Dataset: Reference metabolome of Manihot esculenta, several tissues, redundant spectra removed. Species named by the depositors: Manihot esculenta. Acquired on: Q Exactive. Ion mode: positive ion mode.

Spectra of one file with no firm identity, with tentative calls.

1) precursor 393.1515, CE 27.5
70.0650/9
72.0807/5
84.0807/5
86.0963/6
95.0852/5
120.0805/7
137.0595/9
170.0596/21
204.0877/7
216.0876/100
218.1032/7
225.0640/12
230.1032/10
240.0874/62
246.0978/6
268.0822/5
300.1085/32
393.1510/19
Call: Main product ions: 300.1085 C14H14N5O3+, 240.0874 C12H10N5O+, 230.1032 C11H12N5O+, 216.0876 C10H10N5O+, 170.0596 C11H8NO+, 70.0650 C4H8N+. Tentatively COC(=O)NC(C(=O)OC)C(O)Cc1c(C)nc2n(C)c3nc[nH]c3c(=O)n12 (C16H20N6O6, [M+H]+). Likely class: Carboxylic acids and derivatives. (p = 0.65).
Ranked candidates for C16H20N6O6 [M+H]+: 65% COC(=O)NC(C(=O)OC)C(O)Cc1c(C)nc2n(C)c3nc[nH]c3c(=O)n12 | 35% none of these

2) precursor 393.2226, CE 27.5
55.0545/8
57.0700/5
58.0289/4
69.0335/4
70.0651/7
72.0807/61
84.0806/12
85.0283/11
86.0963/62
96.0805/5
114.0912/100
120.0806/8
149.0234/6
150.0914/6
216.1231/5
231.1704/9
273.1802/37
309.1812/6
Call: Formula candidates: C17H33N2O8+ (97% of fragment height). Under C17H33N2O8+: fragments: 273.1802 C13H25N2O4+, 114.0912 C6H12NO+, 86.0963 C5H12N+, 85.0283 C4H5O2+, 84.0806 C5H10N+, 72.0807 C4H10N+.

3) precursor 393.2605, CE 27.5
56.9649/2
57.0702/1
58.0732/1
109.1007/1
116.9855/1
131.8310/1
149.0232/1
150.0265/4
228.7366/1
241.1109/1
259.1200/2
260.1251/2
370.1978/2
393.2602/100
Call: Fragments with one fitting formula: 109.1007 C8H13+, 57.0702 C4H9+.

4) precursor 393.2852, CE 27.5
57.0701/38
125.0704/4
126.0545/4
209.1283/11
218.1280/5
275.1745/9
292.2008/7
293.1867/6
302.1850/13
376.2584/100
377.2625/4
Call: Neutral losses: NH3 to 376.2584. Fragments: 376.2584 C21H34N3O3+, 292.2008 C16H26N3O2+, 275.1745 C16H23N2O2+, 218.1280 C12H16N3O+, 209.1283 C11H17N2O2+, 57.0701 C4H9+. Tentatively CC(C)(C)C(=O)Nc1cc(NC(=O)C(C)(C)C)cc(NC(=O)C(C)(C)C)c1 (C21H33N3O3, [M+NH4]+). (p = 0.59).
Ranked candidates for C21H33N3O3 [M+NH4]+: 59% CC(C)(C)C(=O)Nc1cc(NC(=O)C(C)(C)C)cc(NC(=O)C(C)(C)C)c1 | 41% none of these

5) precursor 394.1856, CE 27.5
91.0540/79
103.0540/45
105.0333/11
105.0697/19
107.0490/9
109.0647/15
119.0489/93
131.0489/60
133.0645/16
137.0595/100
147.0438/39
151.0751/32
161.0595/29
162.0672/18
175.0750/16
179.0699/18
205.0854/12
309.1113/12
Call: Assigned ions: 137.0595 C8H9O2+, 131.0489 C9H7O+, 119.0489 C8H7O+, 91.0540 C7H7+. [M+NH4]+ of C20H24O7; a weak lead is COc1cc(C(O)C(CO)Oc2ccc(C=CCO)cc2OC)ccc1O or something close to it. (p = 0.52).
Ranked candidates for C20H24O7 [M+NH4]+: 40% COc1cc(C(O)C(CO)Oc2ccc(C=CCO)cc2OC)ccc1O | 5% COc1cc(C(O)CC(O)Oc2ccc(C=CCO)cc2OC)ccc1O | 55% none of these

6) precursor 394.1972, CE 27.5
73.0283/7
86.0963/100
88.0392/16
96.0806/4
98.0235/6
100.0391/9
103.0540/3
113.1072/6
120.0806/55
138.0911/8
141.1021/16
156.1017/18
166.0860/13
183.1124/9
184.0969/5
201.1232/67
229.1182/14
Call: [M+H]+ of C19H27N3O6; a weak lead is Asp-Ile-Phe, CCC(C)C(NC(=O)C(N)CC(=O)O)C(=O)NC(Cc1ccccc1)C(=O)O or something close to it. Likely class: Polypeptides. (p = 0.51).
Ranked candidates for C19H27N3O6 [M+H]+: 51% Asp-Ile-Phe, CCC(C)C(NC(=O)C(N)CC(=O)O)C(=O)NC(Cc1ccccc1)C(=O)O | 7% Asp-Leu-Phe, CC(C)CC(NC(=O)C(N)CC(=O)O)C(=O)NC(Cc1ccccc1)C(=O)O | 42% none of these

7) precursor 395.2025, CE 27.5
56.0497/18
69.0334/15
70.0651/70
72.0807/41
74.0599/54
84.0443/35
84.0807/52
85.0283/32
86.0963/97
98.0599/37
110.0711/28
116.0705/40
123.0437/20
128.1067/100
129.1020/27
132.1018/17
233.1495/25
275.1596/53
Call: Neutral losses: C6H10O5 to 233.1495. Main product ions: 128.1067 C7H14NO+, 86.0963 C5H12N+. Best ion formula, uncertain: C16H31N2O9+. (p = 0.64)

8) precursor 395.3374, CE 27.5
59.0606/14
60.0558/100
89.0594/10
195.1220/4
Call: Fragments with one fitting formula: 89.0594 C4H9O2+, 59.0606 C2H7N2+. Formula candidates: C22H43N4O2+ (78% of fragment height). The first would be C22H42N4O2 as [M+H]+.

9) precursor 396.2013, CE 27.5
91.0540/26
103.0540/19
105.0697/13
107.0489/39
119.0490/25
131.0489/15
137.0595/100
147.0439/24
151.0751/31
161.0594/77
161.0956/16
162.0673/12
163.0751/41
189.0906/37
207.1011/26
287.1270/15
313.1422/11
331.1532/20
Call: Main product ions: 163.0751 C10H11O2+, 161.0594 C10H9O2+, 137.0595 C8H9O2+, 107.0489 C7H7O+. Likely 4,7,9,9'-Tetrahydroxy-3,3'-dimethoxy-8-O-4'-neolignan, COc1cc(C(O)C(CO)Oc2ccc(CCCO)cc2OC)ccc1O (C20H26O7, [M+NH4]+). (p = 0.71).
Ranked candidates for C20H26O7 [M+NH4]+: 71% 4,7,9,9'-Tetrahydroxy-3,3'-dimethoxy-8-O-4'-neolignan, COc1cc(C(O)C(CO)Oc2ccc(CCCO)cc2OC)ccc1O | 29% none of these

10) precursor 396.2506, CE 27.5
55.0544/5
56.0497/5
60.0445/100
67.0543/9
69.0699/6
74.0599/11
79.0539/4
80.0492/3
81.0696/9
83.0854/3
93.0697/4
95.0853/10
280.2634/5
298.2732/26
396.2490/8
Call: Neutral losses: H3PO4 to 298.2732. Fragment formulas: 298.2732 C18H36NO2+, 74.0599 C3H8NO+, 60.0445 C2H6NO+. Tentatively the lipid SPBP 18:1;O3 (C18H38NO6P, [M+H]+). (p = 0.52)

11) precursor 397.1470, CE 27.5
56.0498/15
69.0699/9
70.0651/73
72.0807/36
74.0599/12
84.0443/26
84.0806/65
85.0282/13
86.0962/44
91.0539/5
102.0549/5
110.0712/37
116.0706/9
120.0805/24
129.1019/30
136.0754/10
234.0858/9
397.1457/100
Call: Fragments with one fitting formula: 129.1019 C6H13N2O+, 120.0805 C8H10N+, 110.0712 C5H8N3+, 86.0962 C5H12N+, 84.0806 C5H10N+, 84.0443 C4H6NO+, 72.0807 C4H10N+, 70.0651 C4H8N+. Possible markers: 120.0805 (phenylalanine immonium), 110.0712 (histidine immonium), 86.0962 (leucine or isoleucine immonium). Formula candidates: C15H21N6O7+ (100% of fragment height).

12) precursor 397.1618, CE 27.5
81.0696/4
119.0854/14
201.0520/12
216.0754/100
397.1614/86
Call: Peaks explained: 201.0520 C10H10NaO3+, 119.0854 C9H11+. Likely C=CCc1cc(OC)c(OC(C)C(O)c2ccc(O)c(OC)c2)c(OC)c1 (C21H26O6, [M+Na]+). (p = 0.76).
Ranked candidates for C21H26O6 [M+Na]+: 76% C=CCc1cc(OC)c(OC(C)C(O)c2ccc(O)c(OC)c2)c(OC)c1 | 24% none of these

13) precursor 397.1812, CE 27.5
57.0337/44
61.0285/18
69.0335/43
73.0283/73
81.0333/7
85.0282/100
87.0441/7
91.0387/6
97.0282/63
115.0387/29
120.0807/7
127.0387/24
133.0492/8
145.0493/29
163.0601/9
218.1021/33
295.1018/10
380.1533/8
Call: Fragments: 97.0282 C5H5O2+, 85.0282 C4H5O2+, 73.0283 C3H5O2+, 57.0337 C3H5O+. Best ion formula, uncertain: C15H29N2O10+. (p = 0.88).
Ranked candidates for C15H25NO10 [M+NH4]+: 15% CC(C)(C#N)OC1OC(COC2OCC(O)(CO)C2O)C(O)C(O)C1O | 85% none of these

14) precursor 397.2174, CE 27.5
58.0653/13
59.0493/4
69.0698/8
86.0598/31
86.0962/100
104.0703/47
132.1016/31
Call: Formula candidates: C16H33N2O9+ (96% of fragment height). Under C16H33N2O9+: fragments: 132.1016 C6H14NO2+, 104.0703 C4H10NO2+, 86.0962 C5H12N+, 86.0598 C4H8NO+, 69.0698 C5H9+, 58.0653 C3H8N+.

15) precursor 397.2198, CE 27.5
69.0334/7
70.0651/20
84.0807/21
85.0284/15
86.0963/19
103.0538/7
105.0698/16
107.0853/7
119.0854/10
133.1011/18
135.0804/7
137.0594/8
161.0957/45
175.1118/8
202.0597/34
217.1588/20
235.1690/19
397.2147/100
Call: Fragments with one fitting formula: 135.0804 C9H11O+, 133.1011 C10H13+, 119.0854 C9H11+, 105.0698 C8H9+, 86.0963 C5H12N+, 85.0284 C4H5O2+, 84.0807 C5H10N+, 70.0651 C4H8N+. Possible markers: 86.0963 (leucine or isoleucine immonium), 84.0807 (lysine or pipecolate immonium), 70.0651 (proline immonium).

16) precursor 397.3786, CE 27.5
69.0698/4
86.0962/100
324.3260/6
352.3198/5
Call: Fragment formulas: 352.3198 C22H42NO2+, 324.3260 C21H42NO+, 86.0962 C5H12N+. C24H49N2O2+; most likely C24H48N2O2 as [M+H]+. No structure assigned. (p = 0.81)

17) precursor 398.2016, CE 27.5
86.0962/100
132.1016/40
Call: Fragments with one fitting formula: 132.1016 C6H14NO2+, 86.0962 C5H12N+. Possible markers: 86.0962 (leucine or isoleucine immonium). Formula candidates: C16H32NO10+ (89% of fragment height).

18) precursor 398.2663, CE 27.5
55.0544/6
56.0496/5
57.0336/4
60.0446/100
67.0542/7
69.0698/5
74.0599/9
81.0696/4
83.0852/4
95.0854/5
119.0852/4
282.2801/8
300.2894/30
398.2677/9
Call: Neutral losses: H3PO4 to 300.2894. Fragment formulas: 300.2894 C18H38NO2+, 74.0599 C3H8NO+, 67.0542 C5H7+, 60.0446 C2H6NO+. Tentatively the lipid SPBP 18:0;O3 (C18H40NO6P, [M+H]+). (p = 0.60)

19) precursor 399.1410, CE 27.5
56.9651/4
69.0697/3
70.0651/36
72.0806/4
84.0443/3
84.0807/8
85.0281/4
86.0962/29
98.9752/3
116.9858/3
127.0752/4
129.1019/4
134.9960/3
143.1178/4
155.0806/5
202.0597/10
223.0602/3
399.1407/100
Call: Fragments with one fitting formula: 143.1178 C7H15N2O+, 129.1019 C6H13N2O+, 127.0752 C7H11O2+, 86.0962 C5H12N+, 85.0281 C4H5O2+, 84.0807 C5H10N+, 72.0806 C4H10N+, 70.0651 C4H8N+. Possible markers: 86.0962 (leucine or isoleucine immonium), 84.0807 (lysine or pipecolate immonium), 70.0651 (proline immonium). Formula candidates: C18H19N6O5+ (85% of fragment height).

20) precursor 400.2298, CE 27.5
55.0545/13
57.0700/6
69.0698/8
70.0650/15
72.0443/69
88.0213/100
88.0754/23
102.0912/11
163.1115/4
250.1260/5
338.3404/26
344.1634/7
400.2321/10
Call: Formula candidates: C24H34NO2S+ (83% of fragment height). The first would be C24H33NO2S as [M+H]+. Under C24H34NO2S+: main product ions: 102.0912 C5H12NO+, 88.0754 C4H10NO+, 88.0213 C3H6NS+, 72.0443 C3H6NO+, 70.0650 C4H8N+, 55.0545 C4H7+.

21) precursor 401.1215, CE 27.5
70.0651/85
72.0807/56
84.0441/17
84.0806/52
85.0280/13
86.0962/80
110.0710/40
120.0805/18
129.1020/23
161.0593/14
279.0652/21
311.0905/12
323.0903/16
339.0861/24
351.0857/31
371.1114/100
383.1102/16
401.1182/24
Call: Neutral losses: H2O to 383.1102, CH2O to 371.1114. Fragments with one fitting formula: 129.1020 C6H13N2O+, 120.0805 C8H10N+, 110.0710 C5H8N3+, 86.0962 C5H12N+, 84.0806 C5H10N+, 84.0441 C4H6NO+, 72.0807 C4H10N+, 70.0651 C4H8N+. Possible markers: 120.0805 (phenylalanine immonium), 110.0710 (histidine immonium), 86.0962 (leucine or isoleucine immonium). Formula candidates: C20H18N4NaO4+ (100% of fragment height).

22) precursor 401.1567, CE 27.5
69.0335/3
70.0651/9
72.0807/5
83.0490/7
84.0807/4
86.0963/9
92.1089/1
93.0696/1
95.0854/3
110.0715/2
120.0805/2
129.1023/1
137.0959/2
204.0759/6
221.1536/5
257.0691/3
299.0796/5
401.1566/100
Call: Fragments with one fitting formula: 110.0715 C5H8N3+, 95.0854 C7H11+, 86.0963 C5H12N+, 84.0807 C5H10N+, 83.0490 C5H7O+, 72.0807 C4H10N+, 70.0651 C4H8N+, 69.0335 C4H5O+. Possible markers: 110.0715 (histidine immonium), 86.0963 (leucine or isoleucine immonium), 84.0807 (lysine or pipecolate immonium). Formula candidates: C18H21N6O5+ (97% of fragment height).

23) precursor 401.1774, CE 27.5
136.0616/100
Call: Best ion formula, uncertain: C15H25N6O7+. (p = 0.86)

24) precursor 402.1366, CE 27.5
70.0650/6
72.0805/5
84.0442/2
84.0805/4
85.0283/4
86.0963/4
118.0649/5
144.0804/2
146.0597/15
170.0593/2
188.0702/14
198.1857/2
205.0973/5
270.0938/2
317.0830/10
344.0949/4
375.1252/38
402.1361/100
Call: Neutral losses: HCN to 375.1252. Formula candidates: C21H24NO5S+ (92% of fragment height); C15H25NNaO10+ (92% of fragment height). The first would be C21H23NO5S as [M+H]+. Under C21H24NO5S+: peaks explained: 375.1252 C20H23O5S+, 146.0597 C9H8NO+.

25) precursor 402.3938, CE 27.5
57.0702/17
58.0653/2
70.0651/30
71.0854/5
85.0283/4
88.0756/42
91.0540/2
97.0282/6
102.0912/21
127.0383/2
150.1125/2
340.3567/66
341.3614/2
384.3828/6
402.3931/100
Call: Fragments: 384.3828 C24H50NO2+, 340.3567 C22H46NO+, 102.0912 C5H12NO+, 88.0756 C4H10NO+, 70.0651 C4H8N+, 57.0702 C4H9+. [M+H]+ of C24H51NO3; a weak lead is 2-[2-(2-hydroxyethoxy)ethyl-octadecylamino]ethanol, CCCCCCCCCCCCCCCCCCN(CCO)CCOCCO or something close to it. (p = 0.63).
Ranked candidates for C24H51NO3 [M+H]+: 63% 2-[2-(2-hydroxyethoxy)ethyl-octadecylamino]ethanol, CCCCCCCCCCCCCCCCCCN(CCO)CCOCCO | 37% none of these
